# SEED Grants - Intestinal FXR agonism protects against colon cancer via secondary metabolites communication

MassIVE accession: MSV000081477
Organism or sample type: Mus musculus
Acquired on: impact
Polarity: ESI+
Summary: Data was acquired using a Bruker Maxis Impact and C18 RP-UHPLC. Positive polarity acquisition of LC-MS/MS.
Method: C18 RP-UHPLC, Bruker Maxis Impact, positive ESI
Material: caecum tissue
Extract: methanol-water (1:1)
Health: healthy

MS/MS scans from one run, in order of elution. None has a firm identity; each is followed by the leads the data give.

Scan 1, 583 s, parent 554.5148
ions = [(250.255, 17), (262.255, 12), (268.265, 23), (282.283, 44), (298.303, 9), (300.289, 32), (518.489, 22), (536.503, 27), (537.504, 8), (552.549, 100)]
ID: Tentative composition C34H68NO4+.

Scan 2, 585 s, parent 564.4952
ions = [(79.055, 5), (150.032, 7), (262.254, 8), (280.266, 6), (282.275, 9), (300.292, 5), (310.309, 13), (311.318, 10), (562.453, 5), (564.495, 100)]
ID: Ion formula C33H67NNaO4+; adduct and structure open. This ion alone may not settle the call.

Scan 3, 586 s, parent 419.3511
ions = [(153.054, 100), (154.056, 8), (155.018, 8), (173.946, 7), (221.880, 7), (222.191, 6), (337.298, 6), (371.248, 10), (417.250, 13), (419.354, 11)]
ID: Tentative composition C27H47O3+.
Annotated peaks: 419.354 = C27H47O3+ (precursor) | 153.054 = C8H9O3+

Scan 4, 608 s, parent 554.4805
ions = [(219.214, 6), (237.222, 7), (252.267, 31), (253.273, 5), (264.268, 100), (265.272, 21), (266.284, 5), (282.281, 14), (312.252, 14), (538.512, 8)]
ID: Tentative composition C33H64NO5+. This scan alone may not settle the call.
Annotated peaks: 312.252 = C18H34NO3+ | 266.284 = C18H36N+ | 264.268 = C18H34N+ | 252.267 = C17H34N+ | 237.222 = C16H29O+

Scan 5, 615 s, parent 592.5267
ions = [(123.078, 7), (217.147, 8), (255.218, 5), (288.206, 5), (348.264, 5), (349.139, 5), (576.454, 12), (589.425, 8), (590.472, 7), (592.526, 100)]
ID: Ion formula C35H71NNaO4+; adduct and structure open. This ion alone may not settle the call.
